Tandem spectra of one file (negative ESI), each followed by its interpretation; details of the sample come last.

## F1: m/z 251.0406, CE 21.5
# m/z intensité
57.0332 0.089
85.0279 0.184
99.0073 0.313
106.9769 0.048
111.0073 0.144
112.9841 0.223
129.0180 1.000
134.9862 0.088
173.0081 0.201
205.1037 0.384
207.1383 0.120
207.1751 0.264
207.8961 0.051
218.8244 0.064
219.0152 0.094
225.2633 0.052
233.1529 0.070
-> The ion is C8H11O9-. The spectrum may be mixed. It comes off at 1.3 min.

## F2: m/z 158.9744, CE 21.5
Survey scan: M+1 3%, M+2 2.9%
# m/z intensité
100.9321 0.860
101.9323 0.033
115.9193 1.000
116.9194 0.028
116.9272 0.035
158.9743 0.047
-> Likely inorganic or metal-containing ion. It comes off at 1.3 min.

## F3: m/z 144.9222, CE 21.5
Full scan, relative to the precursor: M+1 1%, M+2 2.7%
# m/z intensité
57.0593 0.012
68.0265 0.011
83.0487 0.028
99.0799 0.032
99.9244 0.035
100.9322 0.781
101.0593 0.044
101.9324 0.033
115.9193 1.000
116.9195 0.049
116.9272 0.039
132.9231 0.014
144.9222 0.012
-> Likely inorganic or metal-containing ion. It comes off at 1.3 min.

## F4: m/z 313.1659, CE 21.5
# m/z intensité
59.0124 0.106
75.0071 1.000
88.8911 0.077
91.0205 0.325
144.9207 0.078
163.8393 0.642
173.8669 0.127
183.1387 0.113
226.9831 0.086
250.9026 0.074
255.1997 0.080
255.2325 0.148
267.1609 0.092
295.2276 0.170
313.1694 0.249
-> Tentative composition C16H25O6-. The spectrum may be mixed. It comes off at 1.4 min.

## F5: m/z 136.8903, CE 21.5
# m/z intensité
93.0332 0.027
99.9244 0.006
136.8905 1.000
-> Likely inorganic or metal-containing ion. A better scan would help confirm this. It comes off at 1.4 min.

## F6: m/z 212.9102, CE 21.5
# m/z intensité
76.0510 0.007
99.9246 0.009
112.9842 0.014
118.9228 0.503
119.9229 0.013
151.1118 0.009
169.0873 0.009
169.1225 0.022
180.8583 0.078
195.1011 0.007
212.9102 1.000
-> Likely inorganic or metal-containing ion. It comes off at 1.3 min.

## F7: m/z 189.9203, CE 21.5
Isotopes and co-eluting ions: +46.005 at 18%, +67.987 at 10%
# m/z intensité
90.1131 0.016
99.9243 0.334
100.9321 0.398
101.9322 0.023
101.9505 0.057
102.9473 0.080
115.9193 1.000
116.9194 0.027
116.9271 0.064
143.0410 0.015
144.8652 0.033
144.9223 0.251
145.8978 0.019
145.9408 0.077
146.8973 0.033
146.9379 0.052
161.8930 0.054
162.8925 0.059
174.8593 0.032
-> Likely inorganic or metal-containing ion. It comes off at 1.3 min.

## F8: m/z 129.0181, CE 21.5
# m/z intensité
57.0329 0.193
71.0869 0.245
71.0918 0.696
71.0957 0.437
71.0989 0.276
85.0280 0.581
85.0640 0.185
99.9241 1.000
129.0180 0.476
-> Likely inorganic or metal-containing ion. A better scan would help confirm this. The spectrum may be mixed. It comes off at 1.4 min.

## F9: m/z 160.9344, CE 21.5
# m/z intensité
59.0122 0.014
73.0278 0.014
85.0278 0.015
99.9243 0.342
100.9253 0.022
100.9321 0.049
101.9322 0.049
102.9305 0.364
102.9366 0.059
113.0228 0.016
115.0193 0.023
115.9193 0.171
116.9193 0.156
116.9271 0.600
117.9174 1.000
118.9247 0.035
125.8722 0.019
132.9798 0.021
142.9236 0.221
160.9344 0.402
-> Likely inorganic or metal-containing ion. The spectrum may be mixed. It comes off at 1.3 min.

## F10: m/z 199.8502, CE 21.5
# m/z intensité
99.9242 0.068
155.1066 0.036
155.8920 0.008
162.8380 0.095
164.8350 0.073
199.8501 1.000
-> Likely inorganic or metal-containing ion. The spectrum may be mixed. It comes off at 1.3 min.

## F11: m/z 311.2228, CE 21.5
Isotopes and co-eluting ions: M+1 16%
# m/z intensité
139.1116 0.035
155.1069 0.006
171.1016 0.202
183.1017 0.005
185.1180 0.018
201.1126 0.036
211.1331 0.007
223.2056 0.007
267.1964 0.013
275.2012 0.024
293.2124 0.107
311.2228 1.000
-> C18H31O4-; most likely C18H32O4 as [M-H]-. No structure assigned. It comes off at 1.4 min.
Peak assignments: m/z 171.1016 C9H15O3- | m/z 185.1180 C10H17O3- | m/z 201.1126 C10H17O4- | m/z 267.1964 C16H27O3- (loss of C2H4O) | m/z 275.2012 C18H27O2- (loss of 2 H2O) | m/z 293.2124 C18H29O3- (loss of H2O) | m/z 311.2228 C18H31O4- (precursor)
Ranked candidates for C18H32O4 [M-H]-: CCCCCC1OC1CC1OC1CCCCCCCC(=O)O 0.18 | not listed 0.82

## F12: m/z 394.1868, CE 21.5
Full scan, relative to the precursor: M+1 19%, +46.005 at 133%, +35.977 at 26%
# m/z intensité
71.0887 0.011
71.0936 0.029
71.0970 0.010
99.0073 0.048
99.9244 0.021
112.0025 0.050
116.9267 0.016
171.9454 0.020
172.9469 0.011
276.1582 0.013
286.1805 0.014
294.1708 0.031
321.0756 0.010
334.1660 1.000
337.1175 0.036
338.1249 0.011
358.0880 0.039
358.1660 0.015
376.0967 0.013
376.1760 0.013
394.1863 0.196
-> Tentative composition C20H28NO7-. It comes off at 1.3 min.
Peak assignments: m/z 334.1660 C18H24NO5- (loss of C2H4O2) | m/z 394.1863 C20H28NO7- (precursor)

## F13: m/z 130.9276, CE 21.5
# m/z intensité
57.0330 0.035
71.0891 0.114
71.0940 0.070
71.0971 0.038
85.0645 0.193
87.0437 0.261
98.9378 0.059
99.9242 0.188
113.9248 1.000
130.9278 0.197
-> Likely inorganic or metal-containing ion. The spectrum may be mixed. It comes off at 1.3 min.

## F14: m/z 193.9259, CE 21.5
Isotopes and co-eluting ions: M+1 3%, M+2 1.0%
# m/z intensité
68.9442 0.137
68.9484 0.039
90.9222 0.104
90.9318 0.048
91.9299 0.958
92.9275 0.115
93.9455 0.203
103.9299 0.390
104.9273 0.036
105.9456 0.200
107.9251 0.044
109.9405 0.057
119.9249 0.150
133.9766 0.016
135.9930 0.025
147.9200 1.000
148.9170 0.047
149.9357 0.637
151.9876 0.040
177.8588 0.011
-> Likely inorganic or metal-containing ion. It comes off at 1.3 min.

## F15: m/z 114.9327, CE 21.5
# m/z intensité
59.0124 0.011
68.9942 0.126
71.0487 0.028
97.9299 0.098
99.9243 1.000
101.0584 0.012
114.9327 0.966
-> Likely inorganic or metal-containing ion. A better scan would help confirm this. It comes off at 1.3 min.

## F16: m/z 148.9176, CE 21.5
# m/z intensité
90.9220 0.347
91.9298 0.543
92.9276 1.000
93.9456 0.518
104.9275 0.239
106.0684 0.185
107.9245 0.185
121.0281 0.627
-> Likely inorganic or metal-containing ion. A better scan would help confirm this. The spectrum may be mixed. It comes off at 1.4 min.

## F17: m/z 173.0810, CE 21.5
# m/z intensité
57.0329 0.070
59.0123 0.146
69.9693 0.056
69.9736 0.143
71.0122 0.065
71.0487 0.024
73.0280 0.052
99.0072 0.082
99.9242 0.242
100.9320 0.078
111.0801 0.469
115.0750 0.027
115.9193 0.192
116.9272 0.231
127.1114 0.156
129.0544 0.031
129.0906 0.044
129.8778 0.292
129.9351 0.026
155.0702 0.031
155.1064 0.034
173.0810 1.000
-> Likely inorganic or metal-containing ion. A better scan would help confirm this. The spectrum may be mixed. It comes off at 1.3 min.

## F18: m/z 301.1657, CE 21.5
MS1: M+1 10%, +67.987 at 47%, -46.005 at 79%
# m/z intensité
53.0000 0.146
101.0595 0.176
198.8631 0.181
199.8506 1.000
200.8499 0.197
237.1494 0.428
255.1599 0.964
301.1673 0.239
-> The ion is C15H25O6-. It comes off at 1.3 min.

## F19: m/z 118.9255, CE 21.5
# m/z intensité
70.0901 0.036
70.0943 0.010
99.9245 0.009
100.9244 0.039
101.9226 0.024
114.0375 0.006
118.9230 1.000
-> Likely inorganic or metal-containing ion. The spectrum may be mixed. It comes off at 1.4 min.

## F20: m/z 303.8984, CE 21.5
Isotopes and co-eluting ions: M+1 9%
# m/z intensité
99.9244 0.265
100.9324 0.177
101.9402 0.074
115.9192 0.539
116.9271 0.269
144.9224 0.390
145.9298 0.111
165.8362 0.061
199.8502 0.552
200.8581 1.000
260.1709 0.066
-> Likely inorganic or metal-containing ion. It comes off at 1.3 min.

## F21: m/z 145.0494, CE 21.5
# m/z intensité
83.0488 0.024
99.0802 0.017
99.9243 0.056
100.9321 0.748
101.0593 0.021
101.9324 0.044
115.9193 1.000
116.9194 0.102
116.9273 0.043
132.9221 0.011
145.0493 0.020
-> Likely inorganic or metal-containing ion. The spectrum may be mixed. It comes off at 1.3 min.

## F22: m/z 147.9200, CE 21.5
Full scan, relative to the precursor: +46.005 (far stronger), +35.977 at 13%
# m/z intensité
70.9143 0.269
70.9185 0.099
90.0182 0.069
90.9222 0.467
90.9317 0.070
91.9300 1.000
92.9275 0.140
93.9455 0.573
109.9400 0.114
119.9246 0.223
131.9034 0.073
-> Likely inorganic or metal-containing ion. It comes off at 1.3 min.

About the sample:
Sample origin: Solanum lycopersicum
Mass spectrometer: Thermo Q Exactive Plus Orbitrap
Study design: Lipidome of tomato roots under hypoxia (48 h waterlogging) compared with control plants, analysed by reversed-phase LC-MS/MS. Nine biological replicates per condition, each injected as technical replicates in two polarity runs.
Sample metadata: material: roots; strain: Moneymaker; treatment: control (no waterlogging); method: C30 reversed phase, negative mode; extract: isopropanol/chloroform/methanol lipid extraction
Title: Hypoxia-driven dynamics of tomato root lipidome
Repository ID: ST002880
